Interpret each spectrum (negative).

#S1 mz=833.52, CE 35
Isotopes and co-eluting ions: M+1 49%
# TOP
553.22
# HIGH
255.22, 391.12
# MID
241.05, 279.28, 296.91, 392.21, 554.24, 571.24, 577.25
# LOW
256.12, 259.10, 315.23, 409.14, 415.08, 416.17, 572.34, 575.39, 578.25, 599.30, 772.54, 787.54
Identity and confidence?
Tentative composition C43H78O13P-. The call may need more than this one scan. Retention time: 4042 s.

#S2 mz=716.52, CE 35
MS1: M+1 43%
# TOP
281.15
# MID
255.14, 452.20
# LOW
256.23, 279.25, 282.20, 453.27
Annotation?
Tentative composition C39H75NO8P-. The call may need more than this one scan. Retention time: 4124 s.

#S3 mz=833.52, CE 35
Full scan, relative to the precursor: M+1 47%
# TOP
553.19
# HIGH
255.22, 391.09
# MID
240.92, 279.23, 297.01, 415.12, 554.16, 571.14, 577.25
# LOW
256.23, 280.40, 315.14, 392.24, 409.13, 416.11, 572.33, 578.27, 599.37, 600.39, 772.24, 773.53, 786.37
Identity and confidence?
Tentative composition C43H78O13P-. The call may need more than this one scan. Retention time: 4123 s.

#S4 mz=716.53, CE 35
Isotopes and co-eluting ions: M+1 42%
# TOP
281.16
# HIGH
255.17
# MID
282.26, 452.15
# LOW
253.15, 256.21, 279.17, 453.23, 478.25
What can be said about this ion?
Tentative composition C39H75NO8P-. The call may need more than this one scan. Retention time: 4051 s.

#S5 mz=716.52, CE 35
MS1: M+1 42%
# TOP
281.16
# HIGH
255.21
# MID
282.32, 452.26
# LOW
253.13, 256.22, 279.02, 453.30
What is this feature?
Tentative composition C39H75NO8P-. The call may need more than this one scan. Retention time: 4017 s.

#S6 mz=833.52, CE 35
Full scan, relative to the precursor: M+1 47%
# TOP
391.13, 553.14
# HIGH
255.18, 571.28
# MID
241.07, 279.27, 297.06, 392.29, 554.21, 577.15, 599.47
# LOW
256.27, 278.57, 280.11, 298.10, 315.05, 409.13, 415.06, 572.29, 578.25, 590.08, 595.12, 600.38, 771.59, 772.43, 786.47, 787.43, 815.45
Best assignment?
Tentative composition C43H78O13P-. The call may need more than this one scan. Retention time: 4078 s.

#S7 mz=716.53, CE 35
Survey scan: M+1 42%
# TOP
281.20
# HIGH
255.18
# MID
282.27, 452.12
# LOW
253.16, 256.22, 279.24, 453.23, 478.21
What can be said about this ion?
Tentative composition C39H75NO8P-. The call may need more than this one scan. Retention time: 4036 s.

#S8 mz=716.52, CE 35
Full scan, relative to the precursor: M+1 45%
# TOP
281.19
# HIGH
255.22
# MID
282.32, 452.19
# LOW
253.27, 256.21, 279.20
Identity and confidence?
Tentative composition C39H75NO8P-. The call may need more than this one scan. Retention time: 4038 s.

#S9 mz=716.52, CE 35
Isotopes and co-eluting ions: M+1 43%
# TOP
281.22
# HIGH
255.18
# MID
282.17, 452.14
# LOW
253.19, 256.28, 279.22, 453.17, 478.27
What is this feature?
Tentative composition C39H75NO8P-. The call may need more than this one scan. Retention time: 4031 s.

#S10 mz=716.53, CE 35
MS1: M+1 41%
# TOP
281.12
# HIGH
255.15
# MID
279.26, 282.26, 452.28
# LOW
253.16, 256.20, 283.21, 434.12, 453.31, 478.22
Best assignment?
Tentative composition C39H75NO8P-. The call may need more than this one scan. Retention time: 4180 s.

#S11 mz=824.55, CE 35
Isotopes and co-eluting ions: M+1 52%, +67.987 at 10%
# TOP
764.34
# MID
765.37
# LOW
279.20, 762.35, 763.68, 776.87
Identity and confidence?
Tentative composition C45H79NO10P-. The call may need more than this one scan. Retention time: 4043 s.

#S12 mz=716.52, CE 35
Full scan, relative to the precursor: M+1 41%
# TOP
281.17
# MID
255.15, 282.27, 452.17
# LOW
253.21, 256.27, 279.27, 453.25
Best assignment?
Tentative composition C39H75NO8P-. The call may need more than this one scan. Retention time: 4087 s.

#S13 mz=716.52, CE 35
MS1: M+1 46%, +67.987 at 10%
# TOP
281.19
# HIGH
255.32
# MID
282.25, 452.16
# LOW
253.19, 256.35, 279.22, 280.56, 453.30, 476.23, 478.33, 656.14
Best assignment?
Tentative composition C39H75NO8P-. The call may need more than this one scan. Retention time: 4078 s.

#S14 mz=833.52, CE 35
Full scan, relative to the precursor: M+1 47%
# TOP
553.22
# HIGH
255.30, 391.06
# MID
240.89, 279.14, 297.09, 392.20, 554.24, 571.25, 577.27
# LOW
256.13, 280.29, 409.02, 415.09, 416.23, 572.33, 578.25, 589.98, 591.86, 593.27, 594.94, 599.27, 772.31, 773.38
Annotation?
Tentative composition C43H78O13P-. The call may need more than this one scan. Retention time: 4230 s.

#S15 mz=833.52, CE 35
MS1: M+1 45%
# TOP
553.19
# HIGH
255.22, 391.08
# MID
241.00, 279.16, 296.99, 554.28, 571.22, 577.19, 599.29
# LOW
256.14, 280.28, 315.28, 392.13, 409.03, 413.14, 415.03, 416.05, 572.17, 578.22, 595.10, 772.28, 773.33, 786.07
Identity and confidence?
Tentative composition C43H78O13P-. The call may need more than this one scan. Retention time: 4031 s.

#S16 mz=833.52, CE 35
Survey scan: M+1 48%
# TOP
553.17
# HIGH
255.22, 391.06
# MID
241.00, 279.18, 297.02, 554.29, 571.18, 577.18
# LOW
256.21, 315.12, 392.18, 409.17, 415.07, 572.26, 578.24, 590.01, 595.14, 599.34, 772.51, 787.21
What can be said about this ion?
Tentative composition C43H78O13P-. The call may need more than this one scan. Retention time: 4017 s.
